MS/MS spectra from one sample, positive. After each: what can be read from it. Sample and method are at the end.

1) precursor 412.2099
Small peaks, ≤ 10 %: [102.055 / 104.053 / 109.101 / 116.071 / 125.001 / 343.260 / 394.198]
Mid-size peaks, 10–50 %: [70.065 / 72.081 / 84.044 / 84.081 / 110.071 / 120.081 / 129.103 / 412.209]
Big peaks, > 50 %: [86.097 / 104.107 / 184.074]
Ion formula probably C17H35NO8P+. Confidence 0.53. RT 2.7 min.

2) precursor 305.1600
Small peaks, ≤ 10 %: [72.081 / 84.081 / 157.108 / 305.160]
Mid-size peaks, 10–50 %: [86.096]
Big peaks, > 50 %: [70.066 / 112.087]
Ion formula probably C15H21N4O3+. Confidence 0.54. RT 2.7 min.
Ranked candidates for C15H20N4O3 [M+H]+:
  COc1cc(C=CC(=O)NC2CCCN2C(=N)N)ccc1O (in silico): 0.13
  something else: 0.87

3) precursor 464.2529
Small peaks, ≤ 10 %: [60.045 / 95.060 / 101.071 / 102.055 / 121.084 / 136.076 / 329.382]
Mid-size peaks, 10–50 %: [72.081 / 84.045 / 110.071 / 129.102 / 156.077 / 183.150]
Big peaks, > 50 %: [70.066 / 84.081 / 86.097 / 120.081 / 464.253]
C25H35N3NaO4+; most likely C25H35N3O4 as [M+Na]+. No structure assigned. Another ion of the same compound would help confirm this. Confidence 0.73. RT 2.7 min.

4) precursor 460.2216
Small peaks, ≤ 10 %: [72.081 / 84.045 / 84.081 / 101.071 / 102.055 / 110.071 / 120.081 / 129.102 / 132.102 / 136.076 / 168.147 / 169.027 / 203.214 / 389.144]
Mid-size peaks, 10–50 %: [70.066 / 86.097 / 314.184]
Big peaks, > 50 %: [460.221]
C25H31N3NaO4+; most likely C25H31N3O4 as [M+Na]+. No structure assigned. Confidence 0.75. RT 2.8 min.
Ranked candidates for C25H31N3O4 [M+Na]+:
  Dicoumaroyl Spermidine, O=C(C=Cc1ccc(O)cc1)NCCCCNCCCNC(=O)C=Cc1ccc(O)cc1: 0.14
  O=C1CC(c2ccc(O)cc2)NCCCN(C(=O)C=Cc2ccc(O)cc2)CCCCN1: 0.13
  Lunarine, O=C1CCC23C=CC(=O)NCCCCNCCCNC(=O)C=Cc4ccc(c2c4)OC3C1: 0.08
  something else: 0.65

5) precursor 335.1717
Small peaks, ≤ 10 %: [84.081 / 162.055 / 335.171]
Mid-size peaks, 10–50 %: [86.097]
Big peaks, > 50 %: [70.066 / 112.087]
Ion formula probably C16H23N4O4+. Confidence 0.66. RT 2.8 min.

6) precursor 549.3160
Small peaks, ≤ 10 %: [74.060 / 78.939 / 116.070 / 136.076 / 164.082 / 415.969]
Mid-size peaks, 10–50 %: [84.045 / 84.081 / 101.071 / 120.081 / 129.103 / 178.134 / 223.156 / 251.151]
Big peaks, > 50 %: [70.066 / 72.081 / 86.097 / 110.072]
Low-mass fragments fit 110.072 C5H8N3+, 86.097 C5H12N+, 70.066 C4H8N+. RT 2.8 min.

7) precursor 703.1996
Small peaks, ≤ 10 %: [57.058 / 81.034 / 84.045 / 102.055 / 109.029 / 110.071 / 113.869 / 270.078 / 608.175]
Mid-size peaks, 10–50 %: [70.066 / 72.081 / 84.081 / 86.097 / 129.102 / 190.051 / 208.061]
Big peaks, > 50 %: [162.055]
Low-mass fragments fit 84.081 C5H10N+, 72.081 C4H10N+, 70.066 C4H8N+. Ranked ion formulas (unconfirmed): C32H35N2O16+ 0.25. RT 2.8 min.

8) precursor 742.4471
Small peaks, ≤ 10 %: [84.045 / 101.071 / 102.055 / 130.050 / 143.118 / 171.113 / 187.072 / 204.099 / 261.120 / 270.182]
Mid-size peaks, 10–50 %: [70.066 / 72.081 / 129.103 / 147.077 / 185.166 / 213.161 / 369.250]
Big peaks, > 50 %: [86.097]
Ion formula probably C38H60N7O8+. This scan alone may not settle the call. Confidence 0.71. RT 2.8 min.

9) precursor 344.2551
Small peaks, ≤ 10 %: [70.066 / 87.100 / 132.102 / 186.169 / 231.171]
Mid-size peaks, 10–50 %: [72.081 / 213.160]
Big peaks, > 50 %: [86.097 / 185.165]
[M+H]+ of C17H33N3O4; a weak lead is Val-Leu-Ile, CCC(C)C(NC(=O)C(CC(C)C)NC(=O)C(N)C(C)C)C(=O)O or something close to it. Class: Polypeptides. Confidence 0.52. RT 2.8 min.
Ranked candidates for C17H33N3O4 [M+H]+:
  Val-Ile-Ile, CCC(C)C(NC(=O)C(NC(=O)C(N)C(C)C)C(C)CC)C(=O)O: 0.06
  Val-Ile-Leu, CCC(C)C(NC(=O)C(N)C(C)C)C(=O)NC(CC(C)C)C(=O)O: 0.04
  Val-Leu-Ile, CCC(C)C(NC(=O)C(CC(C)C)NC(=O)C(N)C(C)C)C(=O)O: 0.03
  something else: 0.87

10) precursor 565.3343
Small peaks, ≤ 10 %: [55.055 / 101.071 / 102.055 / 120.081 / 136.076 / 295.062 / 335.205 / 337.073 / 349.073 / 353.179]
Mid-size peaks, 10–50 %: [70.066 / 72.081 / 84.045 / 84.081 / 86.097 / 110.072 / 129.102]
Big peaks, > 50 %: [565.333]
C25H46N6NaO7+; most likely C25H46N6O7 as [M+Na]+. No structure assigned. Class: Carboxylic acids and derivatives. Another ion of the same compound would help confirm this. Confidence 0.81. RT 2.8 min.

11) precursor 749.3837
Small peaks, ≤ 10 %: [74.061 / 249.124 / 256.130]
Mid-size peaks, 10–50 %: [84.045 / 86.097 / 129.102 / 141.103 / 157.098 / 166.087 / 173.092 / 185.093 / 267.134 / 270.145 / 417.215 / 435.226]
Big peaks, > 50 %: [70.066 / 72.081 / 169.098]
C34H53N8O11+; most likely C34H52N8O11 as [M+H]+. No structure assigned. Class: Polypeptides. Confidence 0.88. RT 2.9 min.

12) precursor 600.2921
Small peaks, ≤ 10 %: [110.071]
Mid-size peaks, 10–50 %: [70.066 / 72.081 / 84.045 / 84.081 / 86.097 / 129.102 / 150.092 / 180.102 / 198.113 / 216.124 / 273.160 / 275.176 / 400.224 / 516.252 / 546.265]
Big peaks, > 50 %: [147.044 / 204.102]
C31H42N3O9+; most likely C31H41N3O9 as [M+H]+. No structure assigned. Confidence 0.86. RT 2.9 min.

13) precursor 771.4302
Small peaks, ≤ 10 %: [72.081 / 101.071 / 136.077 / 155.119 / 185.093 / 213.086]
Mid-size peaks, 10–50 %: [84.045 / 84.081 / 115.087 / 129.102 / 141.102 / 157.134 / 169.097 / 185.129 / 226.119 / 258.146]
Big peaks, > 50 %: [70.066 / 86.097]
Low-mass fragments fit 129.102 C6H13N2O+, 86.097 C5H12N+, 70.066 C4H8N+. RT 2.9 min.

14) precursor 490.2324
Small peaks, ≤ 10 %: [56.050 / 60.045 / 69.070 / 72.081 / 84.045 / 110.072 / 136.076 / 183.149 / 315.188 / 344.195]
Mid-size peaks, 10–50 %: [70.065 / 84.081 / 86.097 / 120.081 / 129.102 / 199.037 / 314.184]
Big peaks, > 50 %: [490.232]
[M+Na]+ of C26H33N3O5; a weak lead is COc1cc(C=CC(=O)N(CCCCN)CCCNC(=O)C=Cc2ccc(O)cc2)ccc1O or something close to it. Another ion of the same compound would help confirm this. Confidence 0.51. RT 2.9 min.

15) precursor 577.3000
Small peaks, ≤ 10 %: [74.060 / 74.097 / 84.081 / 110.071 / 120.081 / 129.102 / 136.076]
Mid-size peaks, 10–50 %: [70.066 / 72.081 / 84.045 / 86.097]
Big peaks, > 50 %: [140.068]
Ion formula probably C27H41N6O8+. Another ion of the same compound would help confirm this. RT 2.9 min.

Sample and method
Organism or sample type: Mus musculus
Instrument: Q Exactive
This injection: method: reverse phase C18, positive ESI, Q Exactive; extract: methanol-water (1:1); material: stomach
Data set: ABX 3D Mouse Plates 1-16
Keywords: 3DMouse
